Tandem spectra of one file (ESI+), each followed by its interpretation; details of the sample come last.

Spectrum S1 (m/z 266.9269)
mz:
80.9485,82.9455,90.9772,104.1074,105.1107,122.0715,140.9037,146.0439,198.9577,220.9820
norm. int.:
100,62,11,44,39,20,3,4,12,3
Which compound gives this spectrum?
Likely inorganic or metal-containing ion. It comes off at 34 s.

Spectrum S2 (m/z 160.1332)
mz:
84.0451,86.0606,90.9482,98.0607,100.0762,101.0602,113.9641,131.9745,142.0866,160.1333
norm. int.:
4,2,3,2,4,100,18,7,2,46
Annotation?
Best ion formula, uncertain: C8H18NO2+. It comes off at 46 s.
Ranked candidates for C8H18NO2 [M]+: (2-hydroxy-4-oxopentyl)-trimethylazanium, CC(=O)CC(O)C[N+](C)(C)C 41%; not listed 59%
Peak assignments: 101.0602 C5H9O2+; 160.1333 precursor

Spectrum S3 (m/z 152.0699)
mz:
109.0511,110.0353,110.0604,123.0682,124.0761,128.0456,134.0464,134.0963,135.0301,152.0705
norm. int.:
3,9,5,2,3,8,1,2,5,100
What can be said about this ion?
Likely formula C8H9NO2 ([M+H]+, ion C8H10NO2+). It comes off at 52 s.

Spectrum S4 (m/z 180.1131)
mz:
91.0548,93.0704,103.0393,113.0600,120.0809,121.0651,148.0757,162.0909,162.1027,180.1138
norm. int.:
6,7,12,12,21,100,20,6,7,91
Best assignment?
Likely formula C9H13N3O ([M+H]+, ion C9H14N3O+). It comes off at 114 s.
Peak assignments: 91.0548 C7H7+; 93.0704 C7H9+; 120.0809 C8H10N+; 121.0651 C8H9O+; 162.1027 C9H12N3+; 180.1138 precursor

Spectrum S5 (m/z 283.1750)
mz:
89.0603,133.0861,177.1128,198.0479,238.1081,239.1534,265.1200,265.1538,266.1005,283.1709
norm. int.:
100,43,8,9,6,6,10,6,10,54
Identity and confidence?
Small ions: 89.0603 C4H9O2+. Tentative formulas, best first: C12H27O7+, score 0.47. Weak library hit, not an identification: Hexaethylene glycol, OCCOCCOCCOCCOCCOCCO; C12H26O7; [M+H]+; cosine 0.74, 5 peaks. It comes off at 134 s.

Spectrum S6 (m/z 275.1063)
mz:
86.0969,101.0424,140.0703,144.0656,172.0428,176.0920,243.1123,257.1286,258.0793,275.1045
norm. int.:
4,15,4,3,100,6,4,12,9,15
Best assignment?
Best ion formula, uncertain: C11H19N2O4S+. It comes off at 164 s.
Peak assignments: 101.0424 C5H9S+; 172.0428 C7H10NO2S+; 176.0920 C7H14NO4+; 258.0793 C11H16NO4S+; 275.1045 precursor

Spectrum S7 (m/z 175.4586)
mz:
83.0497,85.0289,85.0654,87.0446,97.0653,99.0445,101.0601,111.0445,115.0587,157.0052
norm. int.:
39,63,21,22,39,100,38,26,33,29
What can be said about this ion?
No confident formula. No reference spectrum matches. It comes off at 175 s.

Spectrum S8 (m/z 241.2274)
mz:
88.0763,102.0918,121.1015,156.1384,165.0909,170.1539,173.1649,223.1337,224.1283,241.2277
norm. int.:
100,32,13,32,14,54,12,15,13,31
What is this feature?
Composition C14H29N2O+; not identified further. This scan alone may not settle the call. It comes off at 195 s.
Peak assignments: 88.0763 C4H10NO+; 102.0918 C5H12NO+; 121.1015 C9H13+; 156.1384 C9H18NO+; 170.1539 C10H20NO+; 173.1649 C9H21N2O+; 241.2277 precursor

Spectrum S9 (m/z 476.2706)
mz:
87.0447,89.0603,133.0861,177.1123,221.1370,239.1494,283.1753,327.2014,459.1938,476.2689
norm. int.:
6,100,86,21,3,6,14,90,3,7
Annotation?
Likely formula C19H38O12 ([M+NH4]+, ion C19H42NO12+). It comes off at 205 s.
Ranked candidates for C19H38O12 [M+NH4]+: OCCOCCOCCOCCOCCOCCOCCOC1OCC(O)C(O)C1O (in silico) 14%; OCCOCCOCCOCCOCCOCCOCCOC1OC(CO)C(O)C1O (in silico) 3%; not listed 83%
Peak assignments: 87.0447 C4H7O2+; 89.0603 C4H9O2+; 177.1123 C8H17O4+; 239.1494 C10H23O6+; 283.1753 C12H27O7+; 327.2014 C14H31O8+; 476.2689 precursor

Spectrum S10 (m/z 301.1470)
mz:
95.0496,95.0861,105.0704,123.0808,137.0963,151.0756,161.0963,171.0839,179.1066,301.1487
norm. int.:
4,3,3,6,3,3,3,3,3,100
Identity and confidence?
Tentative formulas, best first: C15H25O4S+, score 0.78. Assuming C15H25O4S+: fragments: 179.1066 C11H15O2+, 171.0839 C9H15OS+, 161.0963 C11H13O+, 151.0756 C9H11O2+, 137.0963 C9H13O+, 123.0808 C8H11O+, 105.0704 C8H9+, 95.0861 C7H11+, 95.0496 C6H7O+. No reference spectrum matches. It comes off at 208 s.

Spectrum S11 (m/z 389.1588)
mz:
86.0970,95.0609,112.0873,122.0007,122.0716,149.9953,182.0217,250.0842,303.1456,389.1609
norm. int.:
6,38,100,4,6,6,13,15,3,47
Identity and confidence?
Small ions: 122.0716 C6H8N3+, 112.0873 C5H10N3+, 95.0609 C5H7N2+, 86.0970 C5H12N+. No confident formula. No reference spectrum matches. It comes off at 226 s.

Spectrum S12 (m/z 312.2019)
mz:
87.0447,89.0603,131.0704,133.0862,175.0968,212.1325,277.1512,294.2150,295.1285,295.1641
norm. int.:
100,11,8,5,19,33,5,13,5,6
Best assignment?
Likely formula C13H26O7 ([M+NH4]+, ion C13H30NO7+). This scan alone may not settle the call. It comes off at 234 s.
Ranked candidates for C13H26O7 [M+NH4]+: COCCOCCOCCOCCOCCOC(C)=O 16%; 2-methoxy-1,4,7,10,13,16-hexaoxacyclooctadecane, COC1COCCOCCOCCOCCOCCO1 6%; COCCOCCOCCOCCOCCOCC=O 3%; not listed 75%
Peak assignments: 87.0447 C4H7O2+; 89.0603 C4H9O2+; 131.0704 C6H11O3+

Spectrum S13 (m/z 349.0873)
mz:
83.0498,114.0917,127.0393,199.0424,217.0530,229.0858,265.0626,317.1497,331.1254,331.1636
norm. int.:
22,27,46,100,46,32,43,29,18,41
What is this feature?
Likely calcium adduct ion: CaC12H23NO6S+. It comes off at 255 s.

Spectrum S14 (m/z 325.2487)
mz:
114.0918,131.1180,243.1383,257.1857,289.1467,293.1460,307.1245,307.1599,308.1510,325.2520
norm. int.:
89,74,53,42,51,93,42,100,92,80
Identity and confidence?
Composition C18H33N2O3+; not identified further. This scan alone may not settle the call. It comes off at 257 s.
Peak assignments: 114.0918 C6H12NO+; 131.1180 C6H15N2O+; 325.2520 precursor

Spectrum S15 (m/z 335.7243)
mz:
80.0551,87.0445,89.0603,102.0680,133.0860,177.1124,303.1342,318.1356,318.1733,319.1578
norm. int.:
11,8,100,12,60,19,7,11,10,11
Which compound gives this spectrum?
Small ions: 89.0603 C4H9O2+, 87.0445 C4H7O2+. No confident formula. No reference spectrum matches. It comes off at 286 s.

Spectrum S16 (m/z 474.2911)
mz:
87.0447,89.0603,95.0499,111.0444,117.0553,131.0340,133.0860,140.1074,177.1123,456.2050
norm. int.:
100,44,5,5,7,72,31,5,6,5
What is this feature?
Small ions: 140.1074 C8H14NO+, 117.0553 C5H9O3+, 111.0444 C6H7O2+, 95.0499 C6H7O+, 89.0603 C4H9O2+, 87.0447 C4H7O2+. No confident formula. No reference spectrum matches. It comes off at 288 s.

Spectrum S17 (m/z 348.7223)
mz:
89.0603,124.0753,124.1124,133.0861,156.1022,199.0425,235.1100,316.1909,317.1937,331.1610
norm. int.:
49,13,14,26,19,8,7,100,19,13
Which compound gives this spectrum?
Small ions: 124.1124 C8H14N+, 89.0603 C4H9O2+. No confident formula. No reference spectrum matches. It comes off at 291 s.

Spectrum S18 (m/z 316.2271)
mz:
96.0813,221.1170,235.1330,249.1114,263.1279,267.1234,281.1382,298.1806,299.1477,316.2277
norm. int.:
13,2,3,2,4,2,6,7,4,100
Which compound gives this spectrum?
Composition C20H30NO2+; not identified further. It comes off at 310 s.

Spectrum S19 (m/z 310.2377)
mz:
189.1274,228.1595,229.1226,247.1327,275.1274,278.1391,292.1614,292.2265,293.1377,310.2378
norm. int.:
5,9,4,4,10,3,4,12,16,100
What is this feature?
Best ion formula, uncertain: C18H32NO3+. This ion alone may not settle the call. It comes off at 319 s.

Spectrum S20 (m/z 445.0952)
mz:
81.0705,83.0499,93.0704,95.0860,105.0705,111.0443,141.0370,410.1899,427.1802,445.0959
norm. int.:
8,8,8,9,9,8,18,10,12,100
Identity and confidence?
Likely formula C16H22O13 ([M+Na]+, ion C16H22NaO13+). This ion alone may not settle the call. It comes off at 352 s.
Peak assignments: 81.0705 C6H9+; 83.0499 C5H7O+; 93.0704 C7H9+; 95.0860 C7H11+; 105.0705 C8H9+; 111.0443 C6H7O2+; 445.0959 precursor

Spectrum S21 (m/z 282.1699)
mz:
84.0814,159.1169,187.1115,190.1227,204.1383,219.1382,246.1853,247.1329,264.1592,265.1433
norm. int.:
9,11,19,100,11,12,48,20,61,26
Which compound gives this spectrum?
Likely formula C15H23NO4 ([M+H]+, ion C15H24NO4+). It comes off at 358 s.
Peak assignments: 84.0814 C5H10N+; 159.1169 C12H15+; 187.1115 C13H15O+; 190.1227 C12H16NO+; 204.1383 C13H18NO+; 219.1382 C14H19O2+; 247.1329 C15H19O3+; 265.1433 C15H21O4+

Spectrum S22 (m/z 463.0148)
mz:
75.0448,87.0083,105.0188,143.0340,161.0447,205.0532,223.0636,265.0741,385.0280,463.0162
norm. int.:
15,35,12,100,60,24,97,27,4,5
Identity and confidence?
Small ions: 105.0188 C3H5O4+, 87.0083 C3H3O3+, 75.0448 C3H7O2+. No confident formula. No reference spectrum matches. It comes off at 407 s.

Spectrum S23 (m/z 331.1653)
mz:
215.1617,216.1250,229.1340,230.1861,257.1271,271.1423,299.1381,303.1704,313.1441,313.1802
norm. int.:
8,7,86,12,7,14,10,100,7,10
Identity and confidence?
Best ion formula, uncertain: C18H23N2O4+. This spectrum alone may not be enough to confirm it. It comes off at 426 s.
Peak assignments: 229.1340 C14H17N2O+; 303.1704 C17H23N2O3+

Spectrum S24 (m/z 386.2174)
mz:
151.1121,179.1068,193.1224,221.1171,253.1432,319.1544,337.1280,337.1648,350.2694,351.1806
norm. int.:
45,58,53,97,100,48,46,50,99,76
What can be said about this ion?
Composition C19H32NO7+; not identified further. It comes off at 428 s.
Peak assignments: 151.1121 C10H15O+; 179.1068 C11H15O2+; 193.1224 C12H17O2+; 221.1171 C13H17O3+; 319.1544 C18H23O5+; 337.1648 C18H25O6+; 351.1806 C19H27O6+

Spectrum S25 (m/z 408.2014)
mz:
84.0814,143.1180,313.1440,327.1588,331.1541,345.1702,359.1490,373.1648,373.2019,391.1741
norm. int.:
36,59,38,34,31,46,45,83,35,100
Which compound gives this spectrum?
Composition C21H30NO7+; not identified further. It comes off at 434 s.
Peak assignments: 313.1440 C19H21O4+; 331.1541 C19H23O5+; 345.1702 C20H25O5+; 359.1490 C20H23O6+; 373.1648 C21H25O6+

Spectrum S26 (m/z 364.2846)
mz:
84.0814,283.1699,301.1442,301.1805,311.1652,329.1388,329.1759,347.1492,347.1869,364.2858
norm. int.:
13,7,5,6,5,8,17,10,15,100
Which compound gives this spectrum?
Best ion formula, uncertain: C22H38NO3+. It comes off at 442 s.

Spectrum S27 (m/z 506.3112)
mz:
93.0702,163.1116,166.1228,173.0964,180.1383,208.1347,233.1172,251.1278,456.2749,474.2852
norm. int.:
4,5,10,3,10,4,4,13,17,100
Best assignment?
Likely formula C28H43NO7 ([M+H]+, ion C28H44NO7+). It comes off at 446 s.
Ranked candidates for C28H43NO7 [M+H]+: COC(=O)CC1CC2(CO2)C(O)C(C=CC(C)=CCC2OC(C)C(NC(=O)C=CC(C)C)CC2C)O1 6%; COC(=O)CC1CC2(CC2)C(O)C(C=CC(C)=CCC2OC(C)C(NC(=O)C=CC(C)O)CC2C)O1 5%; not listed 89%
Peak assignments: 163.1116 C11H15O+; 166.1228 C10H16NO+; 180.1383 C11H18NO+; 251.1278 C14H19O4+; 456.2749 C27H38NO5+; 474.2852 C27H40NO6+

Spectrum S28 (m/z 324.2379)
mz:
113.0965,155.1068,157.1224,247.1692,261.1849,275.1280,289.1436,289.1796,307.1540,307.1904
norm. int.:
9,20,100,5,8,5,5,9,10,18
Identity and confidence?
[M+NH4]+ of C15H30O6; a weak lead is 2-[2-[2-(2-hydroxyethoxy)ethoxy]ethoxy]ethyl heptanoate, CCCCCCC(=O)OCCOCCOCCOCCO or something close to it. It comes off at 492 s.
Ranked candidates for C15H30O6 [M+NH4]+: 2-[2-[2-(2-hydroxyethoxy)ethoxy]ethoxy]ethyl heptanoate, CCCCCCC(=O)OCCOCCOCCOCCO 41%; not listed 59%
Peak assignments: 113.0965 C7H13O+; 155.1068 C9H15O2+; 157.1224 C9H17O2+

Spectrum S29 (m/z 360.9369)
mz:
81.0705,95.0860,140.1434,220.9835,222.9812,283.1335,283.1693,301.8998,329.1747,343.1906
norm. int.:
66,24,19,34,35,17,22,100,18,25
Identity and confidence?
Small ions: 140.1434 C9H18N+, 95.0860 C7H11+, 81.0705 C6H9+. No confident formula. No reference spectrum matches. It comes off at 497 s.

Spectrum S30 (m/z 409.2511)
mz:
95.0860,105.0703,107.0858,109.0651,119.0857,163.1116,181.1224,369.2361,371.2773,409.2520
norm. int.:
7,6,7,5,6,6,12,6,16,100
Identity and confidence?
Small ions: 119.0857 C9H11+, 109.0651 C7H9O+, 107.0858 C8H11+, 105.0703 C8H9+, 95.0860 C7H11+. No confident formula. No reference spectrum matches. It comes off at 519 s.

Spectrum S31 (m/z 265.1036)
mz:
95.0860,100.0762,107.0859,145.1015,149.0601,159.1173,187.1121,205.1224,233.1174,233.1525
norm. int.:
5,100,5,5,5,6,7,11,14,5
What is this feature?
Small ions: 100.0762 C5H10NO+. No confident formula. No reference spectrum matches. It comes off at 526 s.

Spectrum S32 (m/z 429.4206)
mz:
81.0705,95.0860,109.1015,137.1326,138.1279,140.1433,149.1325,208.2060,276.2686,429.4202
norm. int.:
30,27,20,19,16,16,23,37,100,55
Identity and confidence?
[M+H]+ of C29H52N2; a weak lead is CC(C)=CCNCCCCN(CC=C(C)C)CC1C(C)=CCC2C(C)(C)CCCC12C or something close to it. It comes off at 540 s.
Ranked candidates for C29H52N2 [M+H]+: CC(C)=CCNCCCCN(CC=C(C)C)CC1C(C)=CCC2C(C)(C)CCCC12C 19%; CC(C)=CCCC(C)=CCCC(C)=CCNCCCCNCC=C(C)CCC=C(C)C (in silico) 10%; not listed 71%
Peak assignments: 81.0705 C6H9+; 95.0860 C7H11+; 109.1015 C8H13+; 137.1326 C10H17+; 138.1279 C9H16N+; 140.1433 C9H18N+; 149.1325 C11H17+; 208.2060 C14H26N+; 276.2686 C19H34N+; 429.4202 precursor

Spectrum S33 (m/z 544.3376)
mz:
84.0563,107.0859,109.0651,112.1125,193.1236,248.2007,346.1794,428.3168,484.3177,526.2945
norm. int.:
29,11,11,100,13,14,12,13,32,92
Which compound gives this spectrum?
Precursor loses C2H4O2 to 484.3177. Small ions: 112.1125 C7H14N+, 109.0651 C7H9O+, 107.0859 C8H11+. No confident formula. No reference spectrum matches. It comes off at 554 s.

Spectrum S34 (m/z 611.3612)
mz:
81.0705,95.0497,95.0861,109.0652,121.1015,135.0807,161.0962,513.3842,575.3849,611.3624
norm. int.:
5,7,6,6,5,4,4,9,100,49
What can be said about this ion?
Precursor loses HCl to 575.3849. Small ions: 109.0652 C7H9O+, 95.0861 C7H11+, 95.0497 C6H7O+. No confident formula. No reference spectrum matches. It comes off at 557 s.

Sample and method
Source given for the study: environmental samples
MS platform: Q Exactive
Sample: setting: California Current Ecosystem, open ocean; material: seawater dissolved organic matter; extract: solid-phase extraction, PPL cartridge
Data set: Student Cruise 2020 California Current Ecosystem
Tags: DOM, Ocean, CCE
Repository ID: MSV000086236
